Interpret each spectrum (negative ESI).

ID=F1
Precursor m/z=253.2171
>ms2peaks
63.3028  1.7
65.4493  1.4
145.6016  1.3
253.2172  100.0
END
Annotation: Tentative composition C16H29O2-. This scan alone may not settle the call. It comes off at 4.9 min. CE 40.

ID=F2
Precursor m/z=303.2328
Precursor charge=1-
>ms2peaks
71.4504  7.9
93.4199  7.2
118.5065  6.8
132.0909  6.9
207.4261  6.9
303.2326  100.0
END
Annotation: The ion is C20H31O2-. This scan alone may not settle the call. It comes off at 4.9 min. CE 40.

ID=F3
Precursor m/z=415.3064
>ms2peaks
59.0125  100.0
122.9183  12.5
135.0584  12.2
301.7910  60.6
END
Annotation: Tentative composition C23H43O6-. This scan alone may not settle the call. It comes off at 5.1 min. CE 40.

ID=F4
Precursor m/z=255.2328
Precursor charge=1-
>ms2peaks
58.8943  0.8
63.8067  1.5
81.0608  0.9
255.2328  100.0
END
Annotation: Tentative composition C16H31O2-. This scan alone may not settle the call. It comes off at 5.0 min. CE 40.

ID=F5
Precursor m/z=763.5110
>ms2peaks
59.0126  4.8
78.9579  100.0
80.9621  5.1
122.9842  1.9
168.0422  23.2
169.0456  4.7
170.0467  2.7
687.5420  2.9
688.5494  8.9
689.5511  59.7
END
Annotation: Tentative composition C43H73NO8P-. The selected precursor is its M+1 isotope peak. The spectrum may be mixed. It comes off at 5.0 min. CE 40.

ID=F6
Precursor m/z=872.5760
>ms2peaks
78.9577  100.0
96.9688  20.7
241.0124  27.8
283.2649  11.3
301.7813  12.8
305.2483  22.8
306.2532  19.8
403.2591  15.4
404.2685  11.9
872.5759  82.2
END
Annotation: Tentative composition C47H84O12P-. The selected precursor is its M+1 isotope peak. It comes off at 5.0 min. CE 40.

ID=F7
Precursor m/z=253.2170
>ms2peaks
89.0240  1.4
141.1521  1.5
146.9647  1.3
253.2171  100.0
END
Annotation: Tentative composition C16H29O2-. This scan alone may not settle the call. It comes off at 5.0 min. CE 40.

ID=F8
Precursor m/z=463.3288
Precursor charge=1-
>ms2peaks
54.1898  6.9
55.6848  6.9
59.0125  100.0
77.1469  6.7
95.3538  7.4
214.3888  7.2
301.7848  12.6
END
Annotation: Tentative composition C24H47O8-. This scan alone may not settle the call. It comes off at 5.0 min. CE 40.

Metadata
Species: Homo sapiens; Rickettsia parkeri
Instrument: Thermo Q Exactive HF hybrid Orbitrap
This injection: treatment: Rickettsia parkeri infection; strain: A549; material: A549 cells; time: 4 days
Study: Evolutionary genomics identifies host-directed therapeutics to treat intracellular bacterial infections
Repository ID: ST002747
